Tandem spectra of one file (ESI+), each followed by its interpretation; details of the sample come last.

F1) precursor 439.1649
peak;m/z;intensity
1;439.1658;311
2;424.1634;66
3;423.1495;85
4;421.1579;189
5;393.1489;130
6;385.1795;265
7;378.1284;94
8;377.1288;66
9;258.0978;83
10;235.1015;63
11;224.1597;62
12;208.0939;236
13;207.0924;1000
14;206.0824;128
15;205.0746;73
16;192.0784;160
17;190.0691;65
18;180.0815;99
Tentatively CC(O)CCc1nc(Cl)c(CO)n1Cc1ccc(-c2ccccc2-c2nn[nH]n2)cc1 or a related isomer (C22H23ClN6O2, [M+H]+). This scan alone may not settle the call. Confidence 0.51. tR 4.2 min.
Assigned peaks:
- 439.1658: C22H24ClN6O2+ (precursor)
- 258.0978: C12H12N5O2+
- 205.0746: C8H14ClN2O2+
- 192.0784: C8H15ClNO2+
- 180.0815: C13H10N+
Possible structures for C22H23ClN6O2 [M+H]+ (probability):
- 0.33 CC(O)CCc1nc(Cl)c(CO)n1Cc1ccc(-c2ccccc2-c2nn[nH]n2)cc1
- 0.05 CCCC(O)c1nc(Cl)c(CO)n1Cc1ccc(-c2ccccc2-c2nn[nH]n2)cc1
- 0.62 none of these

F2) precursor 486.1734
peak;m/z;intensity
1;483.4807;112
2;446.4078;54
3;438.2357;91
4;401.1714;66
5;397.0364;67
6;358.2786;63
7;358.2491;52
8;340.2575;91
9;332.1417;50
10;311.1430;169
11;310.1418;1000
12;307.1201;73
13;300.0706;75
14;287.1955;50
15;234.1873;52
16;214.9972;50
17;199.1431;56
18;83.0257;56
Ion formula probably C23H29NNaO9+. Confidence 0.55. tR 4.5 min.
Assigned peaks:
- 310.1418: C17H21NNaO3+
- 300.0706: C12H14NO8+

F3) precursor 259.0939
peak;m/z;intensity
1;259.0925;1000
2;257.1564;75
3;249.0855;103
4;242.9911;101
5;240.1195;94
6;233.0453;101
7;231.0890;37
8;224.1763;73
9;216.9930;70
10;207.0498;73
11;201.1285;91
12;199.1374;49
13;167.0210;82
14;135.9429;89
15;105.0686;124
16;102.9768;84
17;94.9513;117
Ion formula probably C13H16NaO4+. This ion alone may not settle the call. tR 4.4 min.

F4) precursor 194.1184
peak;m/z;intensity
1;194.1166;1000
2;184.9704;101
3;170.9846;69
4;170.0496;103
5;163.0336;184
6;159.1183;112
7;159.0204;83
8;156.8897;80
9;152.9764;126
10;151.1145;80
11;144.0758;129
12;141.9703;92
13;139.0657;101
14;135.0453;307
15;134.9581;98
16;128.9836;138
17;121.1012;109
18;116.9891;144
Ion formula probably C11H16NO2+. This scan alone may not settle the call. tR 4.0 min.

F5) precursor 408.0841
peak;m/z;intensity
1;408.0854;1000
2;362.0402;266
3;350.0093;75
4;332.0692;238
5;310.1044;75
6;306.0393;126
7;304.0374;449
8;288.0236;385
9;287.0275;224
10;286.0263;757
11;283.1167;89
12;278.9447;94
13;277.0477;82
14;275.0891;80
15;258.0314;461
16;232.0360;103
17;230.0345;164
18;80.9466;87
Likely CCOC(=O)c1c(COCC(=O)O)nc(C)c(C(=O)O)c1-c1ccccc1Cl (C19H18ClNO7, [M+H]+). Likely class: Benzene and substituted derivatives. Confidence 0.70. tR 4.0 min.
Assigned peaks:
- 408.0854: C19H19ClNO7+ (precursor)
- 332.0692: C17H15ClNO4+ loss of C2H4O3
- 304.0374: C15H11ClNO4+
- 286.0263: C15H9ClNO3+
- 277.0477: C11H14ClO6+
- 258.0314: C14H9ClNO2+
- 232.0360: C12H8O5+•
- 230.0345: C10H11ClO4+•
Possible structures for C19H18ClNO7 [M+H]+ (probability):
- 0.70 CCOC(=O)c1c(COCC(=O)O)nc(C)c(C(=O)O)c1-c1ccccc1Cl
- 0.30 none of these

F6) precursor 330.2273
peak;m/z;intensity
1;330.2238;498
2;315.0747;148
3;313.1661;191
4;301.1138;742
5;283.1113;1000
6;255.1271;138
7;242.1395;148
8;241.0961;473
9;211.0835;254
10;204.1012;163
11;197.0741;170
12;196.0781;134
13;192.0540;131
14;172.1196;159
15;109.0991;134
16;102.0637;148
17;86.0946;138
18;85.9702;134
Ion formula probably C17H32NO5+. This scan alone may not settle the call. Some main peaks are unassigned, so the spectrum may be mixed. tR 4.1 min.

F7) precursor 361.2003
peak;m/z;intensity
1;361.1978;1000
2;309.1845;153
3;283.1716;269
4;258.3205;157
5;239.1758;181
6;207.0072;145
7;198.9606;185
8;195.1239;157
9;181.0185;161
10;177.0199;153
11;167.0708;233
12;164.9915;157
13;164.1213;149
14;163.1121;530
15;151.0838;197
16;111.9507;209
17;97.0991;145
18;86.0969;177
By mass alone: 163.1121 C11H15O+, 86.0969 C5H12N+. Possible markers: 86.0969 (leucine or isoleucine immonium). tR 4.5 min.

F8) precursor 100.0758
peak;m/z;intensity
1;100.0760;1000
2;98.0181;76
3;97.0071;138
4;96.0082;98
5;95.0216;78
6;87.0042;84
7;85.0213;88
Ion formula probably C5H10NO+. tR 4.3 min.

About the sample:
Organism or sample type: Homo sapiens
MS platform: maXis 4G
Preparation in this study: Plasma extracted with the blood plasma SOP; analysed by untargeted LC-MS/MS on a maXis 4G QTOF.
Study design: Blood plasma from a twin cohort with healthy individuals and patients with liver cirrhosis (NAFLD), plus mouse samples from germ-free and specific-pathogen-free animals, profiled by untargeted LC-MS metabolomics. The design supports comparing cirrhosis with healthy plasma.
Clinical group: healthy
Material: blood plasma
Project: Nobel twin study blood plasma
